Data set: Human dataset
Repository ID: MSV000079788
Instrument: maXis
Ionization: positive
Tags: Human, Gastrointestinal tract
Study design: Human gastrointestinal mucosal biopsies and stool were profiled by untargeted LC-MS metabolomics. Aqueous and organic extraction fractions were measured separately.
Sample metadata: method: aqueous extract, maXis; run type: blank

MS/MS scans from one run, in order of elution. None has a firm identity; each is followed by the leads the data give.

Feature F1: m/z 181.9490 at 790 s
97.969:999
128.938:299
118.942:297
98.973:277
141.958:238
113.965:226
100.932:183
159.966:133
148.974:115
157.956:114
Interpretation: Reads as inorganic or metal-containing ion.

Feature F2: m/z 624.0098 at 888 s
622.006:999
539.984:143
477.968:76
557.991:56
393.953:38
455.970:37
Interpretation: Reads as inorganic or metal-containing ion.

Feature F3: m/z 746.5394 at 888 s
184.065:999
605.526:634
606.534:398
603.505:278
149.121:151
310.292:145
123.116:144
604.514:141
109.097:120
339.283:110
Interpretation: By mass alone: 123.116 C9H15+.

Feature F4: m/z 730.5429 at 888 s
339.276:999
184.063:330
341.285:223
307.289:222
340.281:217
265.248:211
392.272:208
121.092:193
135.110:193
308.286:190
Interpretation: Best ion formula, uncertain: C40H77NO8P+. This scan alone may not settle the call.
Annotated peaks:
  m/z 341.285 C24H37O+

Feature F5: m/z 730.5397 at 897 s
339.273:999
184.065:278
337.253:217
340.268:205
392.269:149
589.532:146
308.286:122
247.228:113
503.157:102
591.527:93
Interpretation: Best ion formula, uncertain: C40H77NO8P+. This scan alone may not settle the call.
Annotated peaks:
  m/z 589.532 C35H74O4P+
  m/z 337.253 C24H33O+

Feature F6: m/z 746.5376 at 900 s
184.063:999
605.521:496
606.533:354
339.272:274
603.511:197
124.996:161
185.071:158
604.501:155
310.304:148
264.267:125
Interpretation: Neutral losses: C2H8NO4P to 605.521.

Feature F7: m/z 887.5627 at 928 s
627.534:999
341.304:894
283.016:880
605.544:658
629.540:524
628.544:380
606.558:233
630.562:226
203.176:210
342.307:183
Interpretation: C47H84O13P+; most likely C47H83O13P as [M+H]+. No structure assigned. Class: Glycerophospholipids.
Annotated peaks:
  m/z 627.534 C41H71O4+
  m/z 341.304 C21H41O3+
  m/z 283.016 C15H8O4P+

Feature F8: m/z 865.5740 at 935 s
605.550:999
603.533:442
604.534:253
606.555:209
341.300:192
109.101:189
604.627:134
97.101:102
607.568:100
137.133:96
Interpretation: Probably PI 36:1, C45H85O13P, as [M+H]+.
Annotated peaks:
  m/z 607.568 C39H75O4+
  m/z 605.550 C39H73O4+
  m/z 603.533 C39H71O4+
  m/z 137.133 C10H17+
  m/z 109.101 C8H13+
  m/z 97.101 C7H13+

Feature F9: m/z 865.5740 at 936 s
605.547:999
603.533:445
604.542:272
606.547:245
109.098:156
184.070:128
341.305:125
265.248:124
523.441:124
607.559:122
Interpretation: Probably PI 36:1, C45H85O13P, as [M+H]+.
Annotated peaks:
  m/z 605.547 C39H73O4+
  m/z 603.533 C39H71O4+
  m/z 341.305 C21H41O3+

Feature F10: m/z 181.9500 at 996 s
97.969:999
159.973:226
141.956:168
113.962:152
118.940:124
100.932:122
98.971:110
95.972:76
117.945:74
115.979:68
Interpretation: Reads as inorganic or metal-containing ion.

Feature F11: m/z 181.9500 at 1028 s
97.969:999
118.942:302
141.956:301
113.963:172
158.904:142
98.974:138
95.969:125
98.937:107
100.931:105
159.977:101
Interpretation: Reads as inorganic or metal-containing ion. This scan alone may not settle the call.

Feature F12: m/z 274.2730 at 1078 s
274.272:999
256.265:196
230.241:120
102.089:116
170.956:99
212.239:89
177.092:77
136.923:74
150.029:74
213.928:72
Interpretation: Best ion formula, uncertain: C16H36NO2+.

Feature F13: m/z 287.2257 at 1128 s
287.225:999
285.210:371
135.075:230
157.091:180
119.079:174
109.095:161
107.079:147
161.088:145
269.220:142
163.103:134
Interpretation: No annotation.

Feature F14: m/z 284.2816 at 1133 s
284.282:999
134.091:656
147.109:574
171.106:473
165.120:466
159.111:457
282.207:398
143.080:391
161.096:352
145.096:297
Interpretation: Not annotated.

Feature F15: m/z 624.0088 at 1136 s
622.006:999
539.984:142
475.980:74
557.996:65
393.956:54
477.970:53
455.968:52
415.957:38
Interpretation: Reads as inorganic or metal-containing ion.

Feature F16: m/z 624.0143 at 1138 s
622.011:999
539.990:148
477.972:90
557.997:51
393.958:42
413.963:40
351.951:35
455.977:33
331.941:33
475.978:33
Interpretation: Reads as inorganic or metal-containing ion.

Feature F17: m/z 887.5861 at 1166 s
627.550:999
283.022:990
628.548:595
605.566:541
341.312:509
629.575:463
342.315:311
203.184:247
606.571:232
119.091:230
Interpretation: No confident match or formula.
